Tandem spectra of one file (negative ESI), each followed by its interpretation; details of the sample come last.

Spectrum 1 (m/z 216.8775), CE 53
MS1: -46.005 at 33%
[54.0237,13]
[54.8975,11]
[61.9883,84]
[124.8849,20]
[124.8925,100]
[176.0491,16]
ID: Reads as inorganic or metal-containing ion. It comes off at 18.6 min.

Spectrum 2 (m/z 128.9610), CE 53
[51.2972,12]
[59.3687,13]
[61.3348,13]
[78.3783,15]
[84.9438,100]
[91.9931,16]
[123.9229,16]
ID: Reads as inorganic or metal-containing ion. This scan alone may not settle the call. The spectrum may be mixed. It comes off at 18.7 min.

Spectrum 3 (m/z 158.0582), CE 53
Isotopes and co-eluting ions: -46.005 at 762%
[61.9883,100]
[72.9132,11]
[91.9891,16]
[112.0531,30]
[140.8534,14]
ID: Ion formula probably C3H13NO4P-. It comes off at 18.6 min.

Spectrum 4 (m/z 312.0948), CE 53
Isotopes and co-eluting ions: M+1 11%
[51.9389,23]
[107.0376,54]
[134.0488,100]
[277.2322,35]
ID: Ion formula probably C11H14N5O6-. It comes off at 18.8 min.
Peaks:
  134.0488 = C7H6N2O-•
  107.0376 = C6H5NO-•
Chance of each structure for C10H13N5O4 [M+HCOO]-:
  Adenosine, Nc1ncnc2c1ncn2C1OC(CO)C(O)C1O 30%
  none of these 70%

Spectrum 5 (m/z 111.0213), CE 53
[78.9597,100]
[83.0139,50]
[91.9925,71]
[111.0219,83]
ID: Reads as inorganic or metal-containing ion. This scan alone may not settle the call. It comes off at 18.9 min.

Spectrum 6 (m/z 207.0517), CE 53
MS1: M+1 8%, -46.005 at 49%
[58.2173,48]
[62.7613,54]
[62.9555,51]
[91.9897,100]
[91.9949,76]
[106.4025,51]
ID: Ion formula probably C7H11O7-. This scan alone may not settle the call. Much of the strong signal is not assigned to this ion. It comes off at 18.8 min.

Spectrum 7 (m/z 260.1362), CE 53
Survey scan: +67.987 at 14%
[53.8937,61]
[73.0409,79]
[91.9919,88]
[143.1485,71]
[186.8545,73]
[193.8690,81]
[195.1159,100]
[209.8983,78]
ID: Ion formula probably C9H18N5O4-. This scan alone may not settle the call. Much of the strong signal is not assigned to this ion. It comes off at 18.6 min.

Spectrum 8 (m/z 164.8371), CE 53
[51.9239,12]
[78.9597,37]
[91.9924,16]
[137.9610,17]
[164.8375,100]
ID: Reads as inorganic or metal-containing ion. It comes off at 18.9 min.

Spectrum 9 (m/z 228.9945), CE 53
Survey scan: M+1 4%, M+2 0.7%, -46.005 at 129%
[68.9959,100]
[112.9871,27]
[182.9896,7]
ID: Ion formula probably C4H3F6O4-. It comes off at 18.8 min.
Peaks:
  182.9896 = C3HF6O2- loss of CH2O2
  68.9959 = CF3-

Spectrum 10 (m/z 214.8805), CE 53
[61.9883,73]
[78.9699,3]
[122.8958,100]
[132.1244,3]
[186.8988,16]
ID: Reads as inorganic or metal-containing ion. It comes off at 18.8 min.

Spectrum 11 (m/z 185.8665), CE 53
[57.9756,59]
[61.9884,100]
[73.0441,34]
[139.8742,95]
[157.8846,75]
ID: Reads as inorganic or metal-containing ion. This scan alone may not settle the call. It comes off at 18.8 min.

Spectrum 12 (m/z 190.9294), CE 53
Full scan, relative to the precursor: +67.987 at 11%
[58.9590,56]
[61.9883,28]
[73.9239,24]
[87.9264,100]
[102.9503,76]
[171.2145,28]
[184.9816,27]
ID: Reads as inorganic or metal-containing ion. This scan alone may not settle the call. It comes off at 18.7 min.

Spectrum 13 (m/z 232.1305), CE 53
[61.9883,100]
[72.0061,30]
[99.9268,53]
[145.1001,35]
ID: Ion formula probably C9H18N3O4-. This scan alone may not settle the call. Much of the strong signal is not assigned to this ion. The spectrum may be mixed. It comes off at 18.9 min.

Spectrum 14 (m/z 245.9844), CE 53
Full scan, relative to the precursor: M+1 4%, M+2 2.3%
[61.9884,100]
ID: Tentative formulas, best first: C4H9NO7PS- (65% of fragment height). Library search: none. It comes off at 18.6 min.

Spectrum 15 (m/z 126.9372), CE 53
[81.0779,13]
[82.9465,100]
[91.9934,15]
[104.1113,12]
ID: Reads as inorganic or metal-containing ion. This scan alone may not settle the call. It comes off at 18.7 min.

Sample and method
Instrument: Thermo Q Exactive Orbitrap
Study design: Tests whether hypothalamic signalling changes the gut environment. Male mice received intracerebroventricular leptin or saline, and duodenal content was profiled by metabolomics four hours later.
Run details: run type: pooled QC; material: Duodenum; treatment group: Quality Control; chromatography: HILIC; Merck SeQuant ZIC-HILIC (150 x 2.1 mm, 5 µm); sample source: Quality Control
Title: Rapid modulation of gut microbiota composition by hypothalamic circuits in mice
